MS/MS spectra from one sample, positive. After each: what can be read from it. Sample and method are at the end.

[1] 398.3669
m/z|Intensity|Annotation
379.1834|138|
368.2100|89|
344.1463|77|
343.1634|99|
332.8529|85|
315.2258|78|
311.9124|66|
310.2836|317|
309.2795|999|C20H37O2+ (C4H11NO lost)
307.2014|86|
305.1640|69|
298.2245|73|
295.1722|84|
283.2624|83|C18H35O2+
276.8928|67|
271.1468|72|
162.0182|90|
84.9595|79|
Tentative composition C24H48NO3+. A better scan would help confirm this. Retention time: 385 s.

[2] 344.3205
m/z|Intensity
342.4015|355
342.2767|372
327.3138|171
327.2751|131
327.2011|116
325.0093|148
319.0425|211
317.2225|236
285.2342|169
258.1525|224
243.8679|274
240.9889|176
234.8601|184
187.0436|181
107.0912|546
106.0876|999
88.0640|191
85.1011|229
Tentative composition C20H42NO3+. A better scan would help confirm this. Retention time: 400 s.

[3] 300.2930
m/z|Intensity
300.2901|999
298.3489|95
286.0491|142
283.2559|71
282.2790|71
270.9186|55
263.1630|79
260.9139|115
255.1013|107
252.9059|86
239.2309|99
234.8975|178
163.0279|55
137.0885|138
Tentative composition C18H38NO2+. A better scan would help confirm this. Retention time: 408 s.

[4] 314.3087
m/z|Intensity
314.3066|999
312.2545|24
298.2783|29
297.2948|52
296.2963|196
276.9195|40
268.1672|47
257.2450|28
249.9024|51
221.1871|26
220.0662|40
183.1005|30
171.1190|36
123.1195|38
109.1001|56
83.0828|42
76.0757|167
Likely formula C19H39NO2 ([M+H]+, ion C19H40NO2+). Retention time: 417 s.

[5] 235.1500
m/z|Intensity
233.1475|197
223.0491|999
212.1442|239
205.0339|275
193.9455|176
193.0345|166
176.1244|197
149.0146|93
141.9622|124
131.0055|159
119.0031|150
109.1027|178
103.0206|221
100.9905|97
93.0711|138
Formula: undetermined. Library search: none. Retention time: 419 s.

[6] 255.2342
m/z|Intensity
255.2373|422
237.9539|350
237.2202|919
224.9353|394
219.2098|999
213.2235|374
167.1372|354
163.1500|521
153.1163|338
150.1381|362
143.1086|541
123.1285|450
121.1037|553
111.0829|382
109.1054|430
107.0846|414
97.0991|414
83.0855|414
Tentative composition C16H31O2+. Some main peaks are unassigned, so the spectrum may be mixed. Retention time: 433 s.

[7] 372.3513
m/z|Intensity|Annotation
372.3480|629|C22H46NO3+ precursor
370.7504|69|
369.7358|86|
352.8809|47|
350.2509|85|
325.3270|62|
298.2986|108|
297.3413|42|
297.3010|150|
296.2952|999|C19H38NO+ (C3H8O2 lost)
296.1835|46|
295.2028|48|
273.1009|53|
257.1343|46|
193.1210|53|
169.0216|48|
149.0101|42|
117.0753|44|
Composition C22H46NO3+; not identified further. A better scan would help confirm this. Retention time: 433 s.

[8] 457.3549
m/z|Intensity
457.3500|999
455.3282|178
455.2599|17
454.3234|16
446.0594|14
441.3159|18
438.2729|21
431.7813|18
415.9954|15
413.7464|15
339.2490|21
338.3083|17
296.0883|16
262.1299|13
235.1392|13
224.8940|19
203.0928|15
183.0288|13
Tentative composition C26H49O6+. A better scan would help confirm this. Retention time: 436 s.

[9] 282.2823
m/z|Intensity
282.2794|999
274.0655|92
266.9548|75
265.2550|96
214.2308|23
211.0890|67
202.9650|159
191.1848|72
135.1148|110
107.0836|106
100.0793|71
Tentative composition C18H36NO+. A better scan would help confirm this. Retention time: 436 s.

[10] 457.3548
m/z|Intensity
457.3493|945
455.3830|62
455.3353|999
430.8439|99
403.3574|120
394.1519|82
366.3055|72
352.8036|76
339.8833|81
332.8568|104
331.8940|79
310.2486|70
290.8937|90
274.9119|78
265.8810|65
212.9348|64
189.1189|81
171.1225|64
Tentative composition C26H49O6+. A better scan would help confirm this. Retention time: 438 s.

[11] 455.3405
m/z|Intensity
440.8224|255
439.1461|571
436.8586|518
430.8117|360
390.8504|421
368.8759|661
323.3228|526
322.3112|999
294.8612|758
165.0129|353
Tentative composition C24H48NaO6+. Another ion of the same compound would help confirm this. Retention time: 460 s.

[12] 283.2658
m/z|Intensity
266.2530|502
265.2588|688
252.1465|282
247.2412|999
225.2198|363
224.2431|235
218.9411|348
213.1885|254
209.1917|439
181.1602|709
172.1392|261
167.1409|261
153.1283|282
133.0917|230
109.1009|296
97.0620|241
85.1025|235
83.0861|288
Tentative composition C18H35O2+. Retention time: 463 s.

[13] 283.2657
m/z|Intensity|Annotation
283.2616|290|C18H35O2+ precursor
279.8967|192|
265.2540|999|C18H33O+ (H2O lost)
247.2757|192|
247.2414|346|C18H31+ (2 H2O lost)
231.0905|216|
230.9364|214|
213.1800|259|
195.1746|269|C13H23O+ (C5H12O lost)
186.9936|185|
185.1543|322|C11H21O2+ (C7H14 lost)
181.1584|598|C12H21O+
167.1458|243|
139.1107|209|C9H15O+
137.1342|290|C10H17+
121.1005|211|C9H13+
95.0826|199|
85.1007|250|C6H13+
Tentative composition C18H35O2+. Retention time: 465 s.

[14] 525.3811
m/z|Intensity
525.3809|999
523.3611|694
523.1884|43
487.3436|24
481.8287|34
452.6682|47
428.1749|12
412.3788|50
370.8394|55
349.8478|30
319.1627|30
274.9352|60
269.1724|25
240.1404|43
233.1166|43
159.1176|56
Composition C28H54NaO7+; not identified further. A better scan would help confirm this. Retention time: 465 s.

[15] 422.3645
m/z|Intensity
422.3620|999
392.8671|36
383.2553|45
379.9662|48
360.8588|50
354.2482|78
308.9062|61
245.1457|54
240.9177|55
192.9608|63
Tentative composition C24H49NNaO3+. Another ion of the same compound would help confirm this. Retention time: 467 s.

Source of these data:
Source: Homo sapiens
Mass spectrometer: maXis
Run details: material: facial skin swab; extract: ethanol-water 1:1; method: C18 reverse phase, ESI positive, maXis; clinical group: healthy
Title: Shiseido skin samples
Tags: skin, beauty products
